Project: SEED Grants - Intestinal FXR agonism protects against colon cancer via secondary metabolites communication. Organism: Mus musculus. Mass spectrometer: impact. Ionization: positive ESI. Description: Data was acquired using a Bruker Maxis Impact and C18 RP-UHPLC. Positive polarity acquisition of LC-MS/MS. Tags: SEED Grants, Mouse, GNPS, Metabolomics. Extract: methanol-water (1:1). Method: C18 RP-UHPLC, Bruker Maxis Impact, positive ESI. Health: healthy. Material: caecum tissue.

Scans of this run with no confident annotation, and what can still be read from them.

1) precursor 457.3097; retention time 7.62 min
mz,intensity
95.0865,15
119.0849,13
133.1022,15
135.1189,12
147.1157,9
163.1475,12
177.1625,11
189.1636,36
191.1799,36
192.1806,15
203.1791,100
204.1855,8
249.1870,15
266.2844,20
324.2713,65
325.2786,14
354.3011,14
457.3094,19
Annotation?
Best ion formula, uncertain: C24H45N2O4S+.
Peaks: 119.0849 C9H11+; 163.1475 C12H19+; 189.1636 C14H21+; 191.1799 C14H23+; 203.1791 C15H23+; 249.1870 C13H29O2S+; 266.2844 C18H36N+; 324.2713 C20H38NS+; 354.3011 C21H40NO3+; 457.3094 C24H45N2O4S+ precursor

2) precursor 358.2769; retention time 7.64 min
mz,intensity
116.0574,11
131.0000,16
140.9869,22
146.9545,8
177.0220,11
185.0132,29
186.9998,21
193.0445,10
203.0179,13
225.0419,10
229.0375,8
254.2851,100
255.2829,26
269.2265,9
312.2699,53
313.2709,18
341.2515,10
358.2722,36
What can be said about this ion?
Best ion formula, uncertain: C20H40NO2S+.

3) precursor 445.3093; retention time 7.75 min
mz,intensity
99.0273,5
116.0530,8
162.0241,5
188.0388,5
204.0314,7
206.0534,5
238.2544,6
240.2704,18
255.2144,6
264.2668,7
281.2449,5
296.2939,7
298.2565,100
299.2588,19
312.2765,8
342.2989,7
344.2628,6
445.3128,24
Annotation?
C23H45N2O4S+; most likely C23H44N2O4S as [M+H]+. No structure assigned. Likely class: Carboxylic acids and derivatives. A better scan would help confirm this.
Peaks: 116.0530 C5H10NS+; 255.2144 C16H31S+; 296.2939 C19H38NO+; 298.2565 C18H36NS+; 342.2989 C20H40NO3+; 344.2628 C19H38NO2S+
Structure candidates for C23H44N2O4S [M+H]+, most likely first: CCCCCCCCCCCCCCCC1NC(C(=O)NC(C(=O)O)C(C)O)CS1 (in silico), p=0.14; not listed, p=0.86

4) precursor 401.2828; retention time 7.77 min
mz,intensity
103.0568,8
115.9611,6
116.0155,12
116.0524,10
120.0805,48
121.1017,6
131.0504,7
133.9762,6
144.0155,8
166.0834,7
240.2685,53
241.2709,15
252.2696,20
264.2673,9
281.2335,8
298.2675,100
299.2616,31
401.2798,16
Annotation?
C21H41N2O3S+; most likely C21H40N2O3S as [M+H]+. No structure assigned. Likely class: Carboxylic acids and derivatives. A better scan would help confirm this.
Peaks: 103.0568 C5H11S+; 116.0155 C4H6NOS+; 116.0524 C5H10NS+; 120.0805 C8H10N+; 121.1017 C9H13+; 240.2685 C16H34N+; 264.2673 C18H34N+; 299.2616 C21H33N+•; 401.2798 C21H41N2O3S+ precursor
Structure candidates for C21H40N2O3S [M+H]+, most likely first: CCCCCCCCCCCCCCCC1NC(C(=O)NCC(=O)O)CS1 (in silico), p=0.13; not listed, p=0.87

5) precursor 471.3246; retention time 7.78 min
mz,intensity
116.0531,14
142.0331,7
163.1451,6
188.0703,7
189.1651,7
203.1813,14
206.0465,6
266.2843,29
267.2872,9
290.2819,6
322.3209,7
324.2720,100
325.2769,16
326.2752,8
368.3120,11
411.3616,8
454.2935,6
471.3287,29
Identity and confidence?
Best ion formula, uncertain: C25H47N2O4S+.
Peaks: 116.0531 C5H10NS+; 188.0703 C11H10NO2+; 266.2843 C18H36N+; 324.2720 C20H38NS+; 471.3287 C25H47N2O4S+ precursor

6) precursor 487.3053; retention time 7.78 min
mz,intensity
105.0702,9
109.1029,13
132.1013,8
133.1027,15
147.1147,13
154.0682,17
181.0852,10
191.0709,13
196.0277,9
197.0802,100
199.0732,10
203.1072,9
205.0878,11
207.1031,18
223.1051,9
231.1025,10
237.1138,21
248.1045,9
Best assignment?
Best ion formula, uncertain: C29H43O6+.

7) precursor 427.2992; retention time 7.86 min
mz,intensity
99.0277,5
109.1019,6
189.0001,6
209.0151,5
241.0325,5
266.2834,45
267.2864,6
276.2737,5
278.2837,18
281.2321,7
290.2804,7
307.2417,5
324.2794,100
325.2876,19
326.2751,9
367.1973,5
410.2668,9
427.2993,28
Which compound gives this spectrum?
Best ion formula, uncertain: C23H43N2O3S+. A better scan would help confirm this.

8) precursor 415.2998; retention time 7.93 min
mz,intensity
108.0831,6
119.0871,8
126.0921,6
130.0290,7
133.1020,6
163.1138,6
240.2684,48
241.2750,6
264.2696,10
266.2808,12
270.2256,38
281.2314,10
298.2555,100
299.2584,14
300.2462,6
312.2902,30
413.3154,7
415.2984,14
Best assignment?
C22H43N2O3S+; most likely C22H42N2O3S as [M+H]+. No structure assigned. A better scan would help confirm this.
Peaks: 126.0921 C7H12NO+; 133.1020 C10H13+; 240.2684 C16H34N+; 264.2696 C18H34N+; 270.2256 C16H32NS+; 298.2555 C18H36NS+; 312.2902 C19H38NO2+; 415.2984 C22H43N2O3S+ precursor
Structure candidates for C22H42N2O3S [M+H]+, most likely first: CCCCCCCCCCCCCCCC1NC(C(=O)NC(C)C(=O)O)CS1 (in silico), p=0.12; not listed, p=0.88
